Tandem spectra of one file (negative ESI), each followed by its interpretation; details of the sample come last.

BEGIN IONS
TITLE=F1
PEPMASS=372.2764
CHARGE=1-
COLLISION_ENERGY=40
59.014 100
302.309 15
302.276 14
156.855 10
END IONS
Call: Ion formula probably C20H38NO5-. (p = 0.88). Retention 13.7 min.

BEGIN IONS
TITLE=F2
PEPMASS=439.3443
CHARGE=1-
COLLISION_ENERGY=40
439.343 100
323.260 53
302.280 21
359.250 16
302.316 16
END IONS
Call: Ion formula probably C26H47O5-. Retention 13.7 min.

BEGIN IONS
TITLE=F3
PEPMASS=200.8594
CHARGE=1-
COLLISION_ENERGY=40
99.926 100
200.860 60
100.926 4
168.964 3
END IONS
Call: Likely inorganic or metal-containing ion. (p = 0.80). Retention 13.7 min.

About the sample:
Organism: Mus musculus
Mass spectrometer: Thermo Q Exactive HF hybrid Orbitrap
Study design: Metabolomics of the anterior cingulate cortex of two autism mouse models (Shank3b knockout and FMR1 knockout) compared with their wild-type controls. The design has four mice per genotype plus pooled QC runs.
This injection: genotype: wild type; strain: C57 (wild-type control for Shank3b); material: anterior cingulate cortex; sample source: Anterior Cingulate Cortex; treatment: WT
Data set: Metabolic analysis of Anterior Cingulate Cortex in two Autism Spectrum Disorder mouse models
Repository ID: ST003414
